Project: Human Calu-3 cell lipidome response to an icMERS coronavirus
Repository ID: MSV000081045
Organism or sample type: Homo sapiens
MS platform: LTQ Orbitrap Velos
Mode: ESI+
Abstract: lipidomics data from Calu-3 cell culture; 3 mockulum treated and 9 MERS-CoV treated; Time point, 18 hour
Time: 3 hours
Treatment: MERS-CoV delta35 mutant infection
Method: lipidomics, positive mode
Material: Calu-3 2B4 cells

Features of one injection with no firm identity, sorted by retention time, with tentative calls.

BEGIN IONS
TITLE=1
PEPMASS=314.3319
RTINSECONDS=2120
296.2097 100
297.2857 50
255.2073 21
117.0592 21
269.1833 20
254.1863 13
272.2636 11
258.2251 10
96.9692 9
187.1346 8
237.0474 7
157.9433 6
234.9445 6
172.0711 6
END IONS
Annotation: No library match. No formula scored well.

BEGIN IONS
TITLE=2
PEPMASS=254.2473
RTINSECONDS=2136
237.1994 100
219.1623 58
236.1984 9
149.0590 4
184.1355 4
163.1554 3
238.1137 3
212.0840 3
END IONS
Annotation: Composition C16H32NO+; not identified further. A better scan would help confirm this. Much of the strong signal is not assigned to this ion.

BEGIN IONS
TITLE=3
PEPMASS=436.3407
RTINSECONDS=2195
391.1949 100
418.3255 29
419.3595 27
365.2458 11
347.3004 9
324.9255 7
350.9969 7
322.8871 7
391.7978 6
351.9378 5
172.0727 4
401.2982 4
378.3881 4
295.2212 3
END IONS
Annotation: Best ion formula, uncertain: C26H46NO4+. Much of the strong signal is not assigned to this ion.

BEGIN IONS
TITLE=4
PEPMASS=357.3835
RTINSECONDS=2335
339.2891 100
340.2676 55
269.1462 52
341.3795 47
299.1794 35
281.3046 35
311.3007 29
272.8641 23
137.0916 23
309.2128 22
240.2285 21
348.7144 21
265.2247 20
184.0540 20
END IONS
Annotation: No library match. No formula scored well.

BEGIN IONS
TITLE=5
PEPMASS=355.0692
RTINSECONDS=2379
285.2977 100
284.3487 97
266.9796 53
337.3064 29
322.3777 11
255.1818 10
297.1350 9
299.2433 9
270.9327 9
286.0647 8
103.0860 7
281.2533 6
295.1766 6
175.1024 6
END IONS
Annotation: Likely siloxane background ion. A better scan would help confirm this. Confidence 0.93.

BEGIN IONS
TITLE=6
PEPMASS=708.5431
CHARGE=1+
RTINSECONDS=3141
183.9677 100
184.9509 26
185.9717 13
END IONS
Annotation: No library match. Tentative formulas, best first: C38H80NO6P2+ 0.11.

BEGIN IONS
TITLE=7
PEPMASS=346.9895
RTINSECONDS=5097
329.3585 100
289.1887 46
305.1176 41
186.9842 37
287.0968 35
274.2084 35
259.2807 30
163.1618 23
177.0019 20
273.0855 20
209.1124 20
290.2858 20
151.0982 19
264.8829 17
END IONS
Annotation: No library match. No formula scored well.
